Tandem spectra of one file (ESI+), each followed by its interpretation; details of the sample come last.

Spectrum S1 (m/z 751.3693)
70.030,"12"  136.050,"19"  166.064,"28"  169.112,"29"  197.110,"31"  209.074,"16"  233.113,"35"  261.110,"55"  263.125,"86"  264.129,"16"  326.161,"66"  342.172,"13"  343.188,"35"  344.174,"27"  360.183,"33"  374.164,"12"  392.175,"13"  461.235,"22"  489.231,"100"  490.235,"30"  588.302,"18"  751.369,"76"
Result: Best ion formula, uncertain: C38H51N6O10+. The call may need more than this one scan. Confidence 0.60. RT = 3.1 min.
Peak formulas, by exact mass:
  136.050 C6H6N3O+
  166.064 C12H8N+
  233.113 C9H17N2O5+
  261.110 C11H13N6O2+
  263.125 C11H15N6O2+
  326.161 C17H20N5O2+
  342.172 C21H20N5+
  343.188 C17H23N6O2+
  360.183 C23H24N2O2+•
  392.175 C26H22N3O+
  461.235 C18H33N6O8+
  489.231 C19H33N6O9+
  588.302 C29H42N5O8+
  751.369 C38H51N6O10+ precursor
Ranked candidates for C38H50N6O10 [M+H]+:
  CC(C)C(NC(=O)C1CCCN1C(=O)C(N)Cc1ccc(O)cc1)C(=O)NC(CCC(=O)O)C(=O)N1CCCC1C(=O)NC(Cc1ccccc1)C(=O)O (0.42)
  other (0.58)

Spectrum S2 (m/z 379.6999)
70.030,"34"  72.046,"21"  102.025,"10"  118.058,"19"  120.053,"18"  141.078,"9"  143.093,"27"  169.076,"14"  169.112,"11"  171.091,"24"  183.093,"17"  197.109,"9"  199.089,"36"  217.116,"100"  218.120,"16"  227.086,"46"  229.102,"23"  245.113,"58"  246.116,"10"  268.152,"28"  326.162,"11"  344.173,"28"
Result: By mass alone: 171.091 C11H11N2+, 143.093 C5H11N4O+, 141.078 C5H9N4O+. No formula scored well. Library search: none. RT = 3.1 min

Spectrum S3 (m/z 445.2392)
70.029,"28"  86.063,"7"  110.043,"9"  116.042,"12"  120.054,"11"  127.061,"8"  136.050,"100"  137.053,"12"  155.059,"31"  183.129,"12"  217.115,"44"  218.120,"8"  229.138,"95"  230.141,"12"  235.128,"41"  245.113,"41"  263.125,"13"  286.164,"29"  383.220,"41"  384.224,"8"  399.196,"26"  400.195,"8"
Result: Probably not a sample metabolite as such: magnesium adduct ion, MgC17H38N2O8Na+. Confidence 0.53. RT = 3.4 min

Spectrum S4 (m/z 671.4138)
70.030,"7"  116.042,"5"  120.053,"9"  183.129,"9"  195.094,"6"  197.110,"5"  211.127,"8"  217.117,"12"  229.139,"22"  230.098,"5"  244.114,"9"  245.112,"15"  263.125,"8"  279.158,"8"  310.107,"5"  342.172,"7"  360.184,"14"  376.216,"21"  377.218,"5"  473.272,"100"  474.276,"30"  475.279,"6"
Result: Best ion formula, uncertain: C35H55N6O7+. The call may need more than this one scan. Confidence 0.52. RT = 3.5 min.
Peak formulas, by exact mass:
  70.030 C3H4NO+
  230.098 C5H16N3O7+
  244.114 C6H18N3O7+
  245.112 C10H17N2O5+
  263.125 C11H15N6O2+
  310.107 C18H16NO4+
  342.172 C21H20N5+
  360.184 C23H24N2O2+•
  473.272 C20H37N6O7+

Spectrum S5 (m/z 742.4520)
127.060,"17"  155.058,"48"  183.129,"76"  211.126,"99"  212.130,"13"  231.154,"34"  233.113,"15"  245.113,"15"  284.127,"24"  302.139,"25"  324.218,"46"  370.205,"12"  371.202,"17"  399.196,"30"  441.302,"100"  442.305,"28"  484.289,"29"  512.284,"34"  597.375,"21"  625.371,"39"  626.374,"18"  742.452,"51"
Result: Best ion formula, uncertain: C38H60N7O8+. The call may need more than this one scan. Confidence 0.59. RT = 3.5 min.
Peak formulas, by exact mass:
  155.058 C7H9NO3+•
  233.113 C9H17N2O5+
  245.113 C10H17N2O5+
  302.139 C17H20NO4+
  324.218 C19H26N5+
  370.205 C11H28N7O7+
  371.202 C26H27O2+
  399.196 C27H27O3+
  597.375 C32H49N6O5+
  625.371 C33H49N6O6+
  742.452 C38H60N7O8+ precursor
Ranked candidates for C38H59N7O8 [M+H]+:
  CCC(C)C(NC(=O)C(NC(=O)C1CCCN1C(=O)C(Cc1ccccc1)NC(=O)C1CCCN1C(=O)CN)C(C)CC)C(=O)NC(C(=O)O)C(C)C (0.13)
  CCC(C)C(NC(=O)C1CCCN1C(=O)C(Cc1ccccc1)NC(=O)C1CCCN1C(=O)CN)C(=O)NC(CC(C)C)C(=O)NC(C(=O)O)C(C)C (0.07)
  other (0.80)

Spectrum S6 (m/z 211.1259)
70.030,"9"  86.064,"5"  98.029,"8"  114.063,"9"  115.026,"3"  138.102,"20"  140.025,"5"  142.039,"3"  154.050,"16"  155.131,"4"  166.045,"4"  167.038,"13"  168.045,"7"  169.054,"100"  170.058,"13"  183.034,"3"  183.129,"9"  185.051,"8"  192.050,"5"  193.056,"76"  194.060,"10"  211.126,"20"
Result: No formula scored well. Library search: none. RT = 4.0 min

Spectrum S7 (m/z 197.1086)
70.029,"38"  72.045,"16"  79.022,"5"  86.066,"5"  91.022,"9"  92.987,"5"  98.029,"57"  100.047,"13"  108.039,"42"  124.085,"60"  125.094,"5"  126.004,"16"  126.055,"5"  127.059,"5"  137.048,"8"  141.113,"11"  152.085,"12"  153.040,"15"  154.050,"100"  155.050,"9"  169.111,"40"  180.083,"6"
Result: No formula scored well. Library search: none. RT = 4.0 min

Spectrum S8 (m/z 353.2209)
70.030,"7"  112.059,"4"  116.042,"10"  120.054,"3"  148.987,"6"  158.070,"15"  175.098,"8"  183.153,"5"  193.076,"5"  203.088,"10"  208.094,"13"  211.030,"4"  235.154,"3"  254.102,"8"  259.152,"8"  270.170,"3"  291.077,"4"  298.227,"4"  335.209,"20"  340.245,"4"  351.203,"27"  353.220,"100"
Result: Mass differences fit H2O to 335.209. No formula scored well. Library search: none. RT = 4.1 min

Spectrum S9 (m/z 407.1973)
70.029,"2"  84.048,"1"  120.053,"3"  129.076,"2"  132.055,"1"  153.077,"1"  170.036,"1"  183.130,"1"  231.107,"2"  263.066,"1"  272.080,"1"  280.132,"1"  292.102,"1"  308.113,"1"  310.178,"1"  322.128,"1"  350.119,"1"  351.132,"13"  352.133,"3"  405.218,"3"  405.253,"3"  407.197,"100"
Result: By mass alone: 153.077 C6H9N4O+, 132.055 C7H6N3+. No formula scored well. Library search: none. RT = 4.1 min

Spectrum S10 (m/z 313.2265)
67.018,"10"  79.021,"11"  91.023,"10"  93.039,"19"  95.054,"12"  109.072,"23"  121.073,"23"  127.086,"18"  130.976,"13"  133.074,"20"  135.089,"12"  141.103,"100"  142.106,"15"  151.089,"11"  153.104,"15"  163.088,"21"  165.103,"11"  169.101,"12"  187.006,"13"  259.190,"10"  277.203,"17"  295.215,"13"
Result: Mass differences fit H2O to 295.215. By mass alone: 169.101 C13H13+, 141.103 C7H13N2O+, 127.086 C6H11N2O+, 67.018 C4H3O+. No formula scored well. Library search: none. RT = 4.1 min

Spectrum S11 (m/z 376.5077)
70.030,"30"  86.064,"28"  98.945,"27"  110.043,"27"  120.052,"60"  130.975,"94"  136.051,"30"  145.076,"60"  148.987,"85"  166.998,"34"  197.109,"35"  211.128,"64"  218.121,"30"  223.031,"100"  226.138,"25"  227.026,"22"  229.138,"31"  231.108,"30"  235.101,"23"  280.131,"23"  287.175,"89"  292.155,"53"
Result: Likely inorganic or metal-containing ion. This scan alone may not settle the call. Confidence 0.78. RT = 4.3 min

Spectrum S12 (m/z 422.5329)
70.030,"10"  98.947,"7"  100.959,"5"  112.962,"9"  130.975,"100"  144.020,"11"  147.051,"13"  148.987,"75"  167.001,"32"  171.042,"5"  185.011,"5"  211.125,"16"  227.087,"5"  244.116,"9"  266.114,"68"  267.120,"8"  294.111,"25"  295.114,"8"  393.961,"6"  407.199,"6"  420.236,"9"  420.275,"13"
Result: Likely inorganic or metal-containing ion. This scan alone may not settle the call. Confidence 0.78. RT = 4.4 min

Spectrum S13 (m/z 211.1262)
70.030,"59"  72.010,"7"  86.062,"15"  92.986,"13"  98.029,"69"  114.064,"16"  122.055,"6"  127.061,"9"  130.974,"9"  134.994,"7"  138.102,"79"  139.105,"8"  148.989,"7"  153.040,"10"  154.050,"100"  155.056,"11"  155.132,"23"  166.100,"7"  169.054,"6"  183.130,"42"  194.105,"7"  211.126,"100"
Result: Mass differences fit CO to 183.130. No formula scored well. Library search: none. RT = 4.5 min

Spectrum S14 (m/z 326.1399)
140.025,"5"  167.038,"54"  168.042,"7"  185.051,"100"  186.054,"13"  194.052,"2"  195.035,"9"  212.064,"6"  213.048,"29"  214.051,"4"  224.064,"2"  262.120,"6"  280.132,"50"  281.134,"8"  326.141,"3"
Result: Best ion formula, uncertain: C19H20NO4+. Some main peaks are unassigned, so the spectrum may be mixed. RT = 4.6 min

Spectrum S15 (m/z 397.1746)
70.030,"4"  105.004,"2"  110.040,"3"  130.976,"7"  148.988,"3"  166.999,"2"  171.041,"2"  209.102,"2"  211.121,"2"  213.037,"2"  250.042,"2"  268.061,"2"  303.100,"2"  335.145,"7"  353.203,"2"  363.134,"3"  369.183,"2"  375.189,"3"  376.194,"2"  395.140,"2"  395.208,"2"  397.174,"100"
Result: Best ion formula, uncertain: C20H26N2NaO5+. This scan alone may not settle the call. RT = 4.6 min

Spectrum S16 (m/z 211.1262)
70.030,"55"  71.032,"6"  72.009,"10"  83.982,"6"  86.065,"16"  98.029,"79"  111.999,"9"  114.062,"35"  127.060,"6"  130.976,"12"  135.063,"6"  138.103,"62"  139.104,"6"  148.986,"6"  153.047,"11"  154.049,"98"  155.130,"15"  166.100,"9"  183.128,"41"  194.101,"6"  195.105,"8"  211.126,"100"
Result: No formula scored well. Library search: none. RT = 5.1 min

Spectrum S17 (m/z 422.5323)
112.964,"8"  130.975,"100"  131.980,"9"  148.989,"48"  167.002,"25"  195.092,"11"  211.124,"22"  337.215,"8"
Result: Likely inorganic or metal-containing ion. Confidence 0.80. RT = 5.4 min

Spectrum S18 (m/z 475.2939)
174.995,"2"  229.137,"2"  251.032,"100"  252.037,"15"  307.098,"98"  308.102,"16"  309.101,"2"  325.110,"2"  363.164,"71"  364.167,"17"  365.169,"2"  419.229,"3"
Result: Best ion formula, uncertain: C26H35N8O+. Another ion of the same compound would help confirm this. Some main peaks are unassigned, so the spectrum may be mixed. RT = 5.7 min

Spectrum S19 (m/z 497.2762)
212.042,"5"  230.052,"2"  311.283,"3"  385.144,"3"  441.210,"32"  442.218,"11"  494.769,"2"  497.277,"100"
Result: Best ion formula, uncertain: C26H34N8NaO+. This scan alone may not settle the call. RT = 5.7 min

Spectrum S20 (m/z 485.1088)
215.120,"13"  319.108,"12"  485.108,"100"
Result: Likely siloxane background ion. This scan alone may not settle the call. Confidence 0.93. RT = 5.8 min

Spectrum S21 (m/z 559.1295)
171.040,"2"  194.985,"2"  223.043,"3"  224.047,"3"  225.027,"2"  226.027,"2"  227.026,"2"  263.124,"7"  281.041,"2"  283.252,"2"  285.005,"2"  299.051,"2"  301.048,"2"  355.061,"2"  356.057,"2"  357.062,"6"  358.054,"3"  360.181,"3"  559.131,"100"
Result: Best ion formula, uncertain: C26H25ClN6NaO3S+. This scan alone may not settle the call. Confidence 0.69. RT = 6.2 min.
Peak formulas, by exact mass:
  223.043 C11H11O3S+
  358.054 C21H12NO3S+
  559.131 C26H25ClN6NaO3S+ precursor
Ranked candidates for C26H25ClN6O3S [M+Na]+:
  N#CCCN(C1CCCC1)S(=O)(=O)c1ccc(Nc2ncc3c(n2)-c2ccc(Cl)cc2NC(=O)C3)cc1 (0.08)
  [C-]#[N+]CCN(C1CCCC1)S(=O)(=O)c1ccc(Nc2ncc3c(n2)-c2ccc(Cl)cc2NC(=O)C3)cc1 (0.03)
  other (0.89)

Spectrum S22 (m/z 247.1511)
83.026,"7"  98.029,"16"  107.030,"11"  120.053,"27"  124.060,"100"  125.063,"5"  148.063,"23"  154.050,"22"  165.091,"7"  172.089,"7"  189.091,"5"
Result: No formula scored well. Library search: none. RT = 6.3 min

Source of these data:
Species named by the depositors: Skin microbe isolates
MS platform: impact HD
Material: culture extract of skin isolate
Setting: human skin isolate
Extract: SPE HLB, 100% MeOH elution
Medium: TSB
Study: Human Skin Microbiome Isolates
